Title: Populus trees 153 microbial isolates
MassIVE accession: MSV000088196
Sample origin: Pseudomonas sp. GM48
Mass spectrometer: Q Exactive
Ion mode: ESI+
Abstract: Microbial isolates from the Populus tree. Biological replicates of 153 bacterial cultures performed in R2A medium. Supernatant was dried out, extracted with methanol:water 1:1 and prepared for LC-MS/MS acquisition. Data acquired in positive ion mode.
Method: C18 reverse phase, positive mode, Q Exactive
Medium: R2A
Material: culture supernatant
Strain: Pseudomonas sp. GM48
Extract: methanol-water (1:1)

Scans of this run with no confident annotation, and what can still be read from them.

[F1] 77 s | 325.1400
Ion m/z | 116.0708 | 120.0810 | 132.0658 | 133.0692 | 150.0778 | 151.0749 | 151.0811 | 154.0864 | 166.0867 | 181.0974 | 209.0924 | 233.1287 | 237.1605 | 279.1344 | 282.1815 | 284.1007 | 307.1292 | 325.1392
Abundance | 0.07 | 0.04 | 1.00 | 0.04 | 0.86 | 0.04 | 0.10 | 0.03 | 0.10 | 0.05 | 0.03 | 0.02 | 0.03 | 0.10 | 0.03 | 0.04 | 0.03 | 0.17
label | C5H10NO2+ | C8H10N+ | C5H10NO3+ | - | - | - | - | - | C9H12NO2+ | C9H13N2O2+ | - | - | - | C14H19N2O4+ loss of CH2O2 | - | - | - | C15H21N2O6+ (precursor)
Annotation?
Tentative composition C15H21N2O6+. Confidence 0.67.

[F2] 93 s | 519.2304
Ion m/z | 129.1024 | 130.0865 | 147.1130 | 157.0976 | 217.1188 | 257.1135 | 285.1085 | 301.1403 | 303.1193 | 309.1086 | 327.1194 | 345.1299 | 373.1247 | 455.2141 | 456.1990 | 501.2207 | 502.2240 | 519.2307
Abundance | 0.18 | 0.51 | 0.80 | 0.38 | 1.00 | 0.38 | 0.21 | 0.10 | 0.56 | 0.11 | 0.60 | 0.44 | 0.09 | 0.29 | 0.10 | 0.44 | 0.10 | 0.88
label | C6H13N2O+ | C6H12NO2+ | C6H15N2O2+ | C7H13N2O2+ | C9H17N2O4+ | C11H17N2O5+ | C12H17N2O6+ | C13H21N2O6+ | C12H19N2O7+ | C14H17N2O6+ | C14H19N2O7+ | C14H21N2O8+ | C15H21N2O9+ | C20H31N4O8+ loss of CH2O2 + H2O | C20H30N3O9+ loss of CH5NO2 | C21H33N4O10+ loss of H2O | - | C21H35N4O11+ (precursor)
What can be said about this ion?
Tentative composition C21H35N4O11+. Confidence 0.56.

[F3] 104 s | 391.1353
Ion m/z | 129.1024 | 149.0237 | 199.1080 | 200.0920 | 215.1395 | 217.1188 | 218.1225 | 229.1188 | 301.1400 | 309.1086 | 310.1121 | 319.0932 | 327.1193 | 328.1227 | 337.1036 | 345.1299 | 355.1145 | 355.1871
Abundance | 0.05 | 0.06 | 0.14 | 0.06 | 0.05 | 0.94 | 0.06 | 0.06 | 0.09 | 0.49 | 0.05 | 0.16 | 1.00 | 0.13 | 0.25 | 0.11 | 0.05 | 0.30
label | C6H13N2O+ | C8H5O3+ | C9H15N2O3+ | C9H14NO4+ | C10H19N2O3+ | C9H17N2O4+ | - | C10H17N2O4+ | C13H21N2O6+ loss of C2H2O4 | C14H17N2O6+ loss of CH6O4 | - | C15H15N2O6+ loss of H8O4 | C14H19N2O7+ loss of CH2O2 + H2O | - | C15H17N2O7+ loss of 3 H2O | C14H21N2O8+ loss of CH2O2 | C15H19N2O8+ loss of 2 H2O | -
What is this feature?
C15H23N2O10+; most likely C15H22N2O10 as [M+H]+. No structure assigned. Class: Carboxylic acids and derivatives. Confidence 0.87.

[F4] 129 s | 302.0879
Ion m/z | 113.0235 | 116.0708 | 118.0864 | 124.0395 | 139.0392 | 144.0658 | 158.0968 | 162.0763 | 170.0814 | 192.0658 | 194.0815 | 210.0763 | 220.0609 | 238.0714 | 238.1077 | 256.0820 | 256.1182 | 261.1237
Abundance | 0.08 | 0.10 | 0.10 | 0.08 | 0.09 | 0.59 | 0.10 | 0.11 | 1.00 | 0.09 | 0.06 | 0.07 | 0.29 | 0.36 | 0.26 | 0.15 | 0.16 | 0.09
label | C5H5O3+ | C5H10NO2+ | C5H12NO2+ | C6H6NO2+ | C7H7O3+ | C6H10NO3+ | - | C6H12NO4+ | C8H12NO3+ | C10H10NO3+ | C10H12NO3+ | C10H12NO4+ loss of C2H4O4 | C11H10NO4+ loss of CH6O4 | C11H12NO5+ loss of CH2O2 + H2O | - | C11H14NO6+ loss of CH2O2 | - | -
Best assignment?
C12H16NO8+; most likely C12H15NO8 as [M+H]+. No structure assigned. Confidence 0.84.

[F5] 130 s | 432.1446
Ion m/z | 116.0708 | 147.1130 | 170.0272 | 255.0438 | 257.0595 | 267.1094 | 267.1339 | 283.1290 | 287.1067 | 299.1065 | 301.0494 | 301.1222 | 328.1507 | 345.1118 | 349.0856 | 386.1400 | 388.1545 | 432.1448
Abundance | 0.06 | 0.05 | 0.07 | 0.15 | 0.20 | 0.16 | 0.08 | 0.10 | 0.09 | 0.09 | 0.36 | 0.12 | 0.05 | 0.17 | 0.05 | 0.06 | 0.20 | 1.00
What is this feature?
Neutral losses: CO2 to 388.1545, CH2O2 to 386.1400. By mass alone: 147.1130 C6H15N2O2+, 116.0708 C5H10NO2+. Formula candidates: C17H26N3O8S+ (96% of fragment height).

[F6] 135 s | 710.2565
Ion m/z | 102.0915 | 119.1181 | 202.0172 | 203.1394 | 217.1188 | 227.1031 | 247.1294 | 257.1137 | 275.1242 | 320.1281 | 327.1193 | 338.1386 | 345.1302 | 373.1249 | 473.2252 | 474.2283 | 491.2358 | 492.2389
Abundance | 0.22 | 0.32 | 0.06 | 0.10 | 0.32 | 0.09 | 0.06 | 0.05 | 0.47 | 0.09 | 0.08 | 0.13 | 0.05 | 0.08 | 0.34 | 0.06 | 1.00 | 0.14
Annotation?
By mass alone: 119.1181 C5H15N2O+, 102.0915 C5H12NO+.

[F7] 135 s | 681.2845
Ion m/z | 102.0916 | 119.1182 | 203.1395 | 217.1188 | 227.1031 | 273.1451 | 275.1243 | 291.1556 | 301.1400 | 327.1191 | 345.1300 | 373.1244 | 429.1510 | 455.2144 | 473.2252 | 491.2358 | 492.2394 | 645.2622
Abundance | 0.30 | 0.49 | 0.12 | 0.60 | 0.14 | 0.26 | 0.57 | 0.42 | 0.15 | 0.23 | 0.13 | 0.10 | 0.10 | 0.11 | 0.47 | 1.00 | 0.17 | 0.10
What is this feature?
By mass alone: 119.1182 C5H15N2O+, 102.0916 C5H12NO+. Formula candidates: C27H45N4O16+ (100% of fragment height); C36H45N2O9S+ (100% of fragment height).

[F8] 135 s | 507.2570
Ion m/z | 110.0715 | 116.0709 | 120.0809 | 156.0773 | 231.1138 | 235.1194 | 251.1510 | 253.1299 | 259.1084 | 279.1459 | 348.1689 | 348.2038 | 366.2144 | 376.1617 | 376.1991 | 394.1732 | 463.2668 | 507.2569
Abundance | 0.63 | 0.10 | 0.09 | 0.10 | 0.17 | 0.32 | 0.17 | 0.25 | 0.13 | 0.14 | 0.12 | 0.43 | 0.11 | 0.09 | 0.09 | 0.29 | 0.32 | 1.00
label | C5H8N3+ | C5H10NO2+ | C8H10N+ | C6H10N3O2+ | C13H15N2O2+ | C11H15N4O2+ | C12H19N4O2+ | C11H17N4O3+ | C14H15N2O3+ | C13H19N4O3+ | C18H24N2O5+• | C17H26N5O3+ | C17H28N5O4+ | C17H22N5O5+ | C18H26N5O4+ | C17H24N5O6+ | C22H35N6O5+ loss of CO2 | C23H35N6O7+ (precursor)
Which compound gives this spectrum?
Tentative composition C23H35N6O7+. Confidence 0.56.

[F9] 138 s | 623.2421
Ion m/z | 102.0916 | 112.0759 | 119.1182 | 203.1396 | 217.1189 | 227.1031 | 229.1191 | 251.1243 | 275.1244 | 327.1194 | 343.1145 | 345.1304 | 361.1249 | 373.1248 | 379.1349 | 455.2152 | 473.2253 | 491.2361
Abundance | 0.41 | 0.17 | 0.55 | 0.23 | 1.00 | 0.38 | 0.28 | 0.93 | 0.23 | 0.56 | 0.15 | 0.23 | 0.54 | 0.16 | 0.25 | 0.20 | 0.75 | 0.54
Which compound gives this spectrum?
By mass alone: 119.1182 C5H15N2O+, 112.0759 C6H10NO+, 102.0916 C5H12NO+. Formula candidates: C24H39N4O15+ (100% of fragment height).

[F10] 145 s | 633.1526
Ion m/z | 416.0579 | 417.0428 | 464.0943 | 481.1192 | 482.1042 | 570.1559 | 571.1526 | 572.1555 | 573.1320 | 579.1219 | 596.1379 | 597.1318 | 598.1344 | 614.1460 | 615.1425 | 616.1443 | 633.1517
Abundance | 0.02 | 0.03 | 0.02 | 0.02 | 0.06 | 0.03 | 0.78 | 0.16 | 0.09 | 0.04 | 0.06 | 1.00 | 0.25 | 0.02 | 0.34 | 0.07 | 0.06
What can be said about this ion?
Neutral losses: H2O to 615.1425, 2 H2O to 597.1318.

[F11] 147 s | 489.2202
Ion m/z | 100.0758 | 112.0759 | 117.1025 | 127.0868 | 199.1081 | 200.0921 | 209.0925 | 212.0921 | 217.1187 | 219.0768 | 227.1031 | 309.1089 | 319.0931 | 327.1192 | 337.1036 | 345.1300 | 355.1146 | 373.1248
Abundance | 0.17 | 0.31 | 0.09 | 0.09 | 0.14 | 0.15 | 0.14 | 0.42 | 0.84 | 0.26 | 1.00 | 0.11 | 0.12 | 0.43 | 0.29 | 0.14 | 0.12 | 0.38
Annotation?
By mass alone: 127.0868 C6H11N2O+, 117.1025 C5H13N2O+, 112.0759 C6H10NO+, 100.0758 C5H10NO+. Formula candidates: C20H33N4O10+ (91% of fragment height).

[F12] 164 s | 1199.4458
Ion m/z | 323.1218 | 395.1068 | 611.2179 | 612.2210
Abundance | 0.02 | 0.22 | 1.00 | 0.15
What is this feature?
Tentative composition C48H72N8NaO26+. Some main peaks are unassigned, so the spectrum may be mixed.

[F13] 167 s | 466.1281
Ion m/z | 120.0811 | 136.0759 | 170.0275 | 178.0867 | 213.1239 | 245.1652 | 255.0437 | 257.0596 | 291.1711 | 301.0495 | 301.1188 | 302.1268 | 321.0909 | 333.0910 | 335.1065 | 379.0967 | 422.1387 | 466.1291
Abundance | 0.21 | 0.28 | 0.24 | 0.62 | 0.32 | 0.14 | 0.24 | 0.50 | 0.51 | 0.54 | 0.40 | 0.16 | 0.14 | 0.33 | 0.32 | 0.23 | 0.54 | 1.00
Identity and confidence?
Neutral losses: CO2 to 422.1387. Formula candidates: C20H24N3O8S+ (100% of fragment height). Top candidate: [M+H]+ of C20H23N3O8S. Under C20H24N3O8S+: peaks explained: 422.1387 C19H24N3O6S+, 379.0967 C17H19N2O6S+, 335.1065 C16H19N2O4S+, 333.0910 C16H17N2O4S+, 321.0909 C15H17N2O4S+, 301.1188 C16H17N2O4+, 245.1652 C15H21N2O+, 213.1239 C10H17N2O3+, 178.0867 C10H12NO2+, 170.0275 C7H8NO2S+, 136.0759 C8H10NO+, 120.0811 C8H10N+.

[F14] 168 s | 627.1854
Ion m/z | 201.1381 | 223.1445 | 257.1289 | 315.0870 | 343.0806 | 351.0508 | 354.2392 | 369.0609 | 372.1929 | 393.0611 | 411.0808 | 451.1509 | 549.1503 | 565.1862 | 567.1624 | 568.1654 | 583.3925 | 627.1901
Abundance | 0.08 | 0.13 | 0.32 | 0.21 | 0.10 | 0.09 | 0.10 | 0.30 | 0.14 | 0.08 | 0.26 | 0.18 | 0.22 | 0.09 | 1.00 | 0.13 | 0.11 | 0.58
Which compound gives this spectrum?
No confident match or formula.

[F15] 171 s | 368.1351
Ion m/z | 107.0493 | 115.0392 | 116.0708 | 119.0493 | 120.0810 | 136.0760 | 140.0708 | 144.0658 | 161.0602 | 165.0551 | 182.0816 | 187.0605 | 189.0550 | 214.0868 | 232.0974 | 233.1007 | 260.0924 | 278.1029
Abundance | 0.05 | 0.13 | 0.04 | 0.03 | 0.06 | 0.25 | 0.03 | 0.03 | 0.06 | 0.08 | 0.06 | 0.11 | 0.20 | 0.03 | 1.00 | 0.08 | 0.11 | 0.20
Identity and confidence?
Formula candidates: C17H22NO8+ (93% of fragment height). Under C17H22NO8+: assigned ions: 278.1029 C14H16NO5+, 260.0924 C14H14NO4+, 232.0974 C13H14NO3+, 189.0550 C11H9O3+, 187.0605 C8H11O5+, 182.0816 C9H12NO3+, 165.0551 C9H9O3+, 161.0602 C10H9O2+, 136.0760 C8H10NO+, 120.0810 C8H10N+, 116.0708 C5H10NO2+, 115.0392 C5H7O3+, 107.0493 C7H7O+.

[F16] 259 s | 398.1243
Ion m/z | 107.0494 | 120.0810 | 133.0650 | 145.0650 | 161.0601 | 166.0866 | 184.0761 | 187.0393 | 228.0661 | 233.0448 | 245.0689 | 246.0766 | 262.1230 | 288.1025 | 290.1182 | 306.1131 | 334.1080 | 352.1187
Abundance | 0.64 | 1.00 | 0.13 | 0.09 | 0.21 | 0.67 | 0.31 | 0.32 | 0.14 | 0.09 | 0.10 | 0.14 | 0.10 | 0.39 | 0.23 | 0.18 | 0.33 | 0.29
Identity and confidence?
Neutral losses: CH2O2 to 352.1187, CH2O2 + H2O to 334.1080. Formula candidates: C21H20NO7+ (100% of fragment height). Under C21H20NO7+: fragment formulas: 352.1187 C20H18NO5+, 334.1080 C20H16NO4+, 306.1131 C19H16NO3+, 290.1182 C19H16NO2+, 288.1025 C19H14NO2+, 262.1230 C18H16NO+, 246.0766 C13H12NO4+, 233.0448 C12H9O5+, 228.0661 C13H10NO3+, 187.0393 C11H7O3+, 184.0761 C12H10NO+, 166.0866 C9H12NO2+, 161.0601 C10H9O2+, 145.0650 C10H9O+, 133.0650 C9H9O+, 120.0810 C8H10N+, 107.0494 C7H7O+.

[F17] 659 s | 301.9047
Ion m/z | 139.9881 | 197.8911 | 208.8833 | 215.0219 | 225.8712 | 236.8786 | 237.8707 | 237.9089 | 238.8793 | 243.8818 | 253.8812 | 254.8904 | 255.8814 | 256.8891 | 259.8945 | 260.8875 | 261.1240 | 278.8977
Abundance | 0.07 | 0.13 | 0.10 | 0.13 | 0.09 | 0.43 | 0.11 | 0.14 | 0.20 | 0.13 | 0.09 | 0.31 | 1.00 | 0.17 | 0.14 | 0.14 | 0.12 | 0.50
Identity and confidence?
Reads as inorganic or metal-containing ion. Confidence 0.80.
